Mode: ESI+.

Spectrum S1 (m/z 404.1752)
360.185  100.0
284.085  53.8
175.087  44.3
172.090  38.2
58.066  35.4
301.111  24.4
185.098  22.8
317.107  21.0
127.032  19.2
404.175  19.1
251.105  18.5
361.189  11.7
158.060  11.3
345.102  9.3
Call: Neutral losses: CO2 to 360.185. Small ions: 58.066 C3H8N+. No confident formula. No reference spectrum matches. Retention 0.3 min.

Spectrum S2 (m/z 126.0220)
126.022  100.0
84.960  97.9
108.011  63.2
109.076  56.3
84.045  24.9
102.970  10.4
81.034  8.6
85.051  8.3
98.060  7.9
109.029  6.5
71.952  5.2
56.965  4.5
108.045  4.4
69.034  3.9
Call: Taurine, NCCS(=O)(=O)O; C2H7NO3S, [M+H]+. No standard was run. Retention 0.3 min.

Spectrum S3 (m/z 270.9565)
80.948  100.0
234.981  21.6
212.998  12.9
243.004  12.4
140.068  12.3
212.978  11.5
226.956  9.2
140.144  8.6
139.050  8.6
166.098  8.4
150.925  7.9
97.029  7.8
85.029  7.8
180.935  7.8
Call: Neutral losses: HCl to 234.981. No confident formula. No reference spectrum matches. Retention 0.3 min.

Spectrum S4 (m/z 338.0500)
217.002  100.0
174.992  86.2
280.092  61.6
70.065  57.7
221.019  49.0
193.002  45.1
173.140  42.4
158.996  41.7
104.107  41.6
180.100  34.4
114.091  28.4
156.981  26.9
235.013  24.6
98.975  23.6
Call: Small ions: 114.091 C6H12NO+, 104.107 C5H14NO+, 70.065 C4H8N+. No confident formula. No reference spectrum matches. Retention 0.3 min.

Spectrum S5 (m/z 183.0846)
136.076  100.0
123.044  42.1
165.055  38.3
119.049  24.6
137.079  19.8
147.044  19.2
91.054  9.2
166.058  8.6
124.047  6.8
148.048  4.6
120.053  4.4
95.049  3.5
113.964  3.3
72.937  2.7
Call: Likely Tyrosine, NC(Cc1ccc(O)cc1)C(=O)O (C9H11NO3, [M+H]+). Class: Carboxylic acids and derivatives. What was isolated is the M+1 isotope of that ion. (p = 0.86). Retention 0.4 min.

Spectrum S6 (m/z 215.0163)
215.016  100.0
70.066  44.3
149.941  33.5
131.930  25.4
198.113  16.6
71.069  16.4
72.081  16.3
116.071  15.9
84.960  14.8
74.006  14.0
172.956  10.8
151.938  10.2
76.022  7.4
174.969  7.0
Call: No confident formula. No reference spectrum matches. Retention 0.4 min.

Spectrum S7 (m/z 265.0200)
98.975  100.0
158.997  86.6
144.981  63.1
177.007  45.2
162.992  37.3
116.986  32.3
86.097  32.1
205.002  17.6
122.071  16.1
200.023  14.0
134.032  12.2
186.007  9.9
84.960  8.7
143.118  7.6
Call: Likely calcium adduct ion: CaC5H14O8Na+. This scan alone may not settle the call. (p = 0.73). Retention 0.4 min.

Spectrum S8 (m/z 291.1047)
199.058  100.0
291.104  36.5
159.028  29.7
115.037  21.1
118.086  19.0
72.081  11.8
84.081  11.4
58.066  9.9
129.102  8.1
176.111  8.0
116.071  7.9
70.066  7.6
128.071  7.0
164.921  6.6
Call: Small ions: 129.102 C6H13N2O+, 128.071 C6H10NO2+, 118.086 C5H12NO2+, 116.071 C5H10NO2+, 84.081 C5H10N+, 72.081 C4H10N+, 70.066 C4H8N+, 58.066 C3H8N+. No confident formula. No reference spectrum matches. Retention 0.4 min.

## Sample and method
Sample origin: Mus musculus
Acquired on: Q Exactive
This injection: method: C18 reverse phase, positive mode, Q Exactive; extract: methanol-water (4:1); material: serum; treatment: control (no sleep deprivation); health: healthy; strain: C57BL/6N
Data set: ONR Primary - plasma
Keywords: sleep, GNPS, plasma, metabolomics
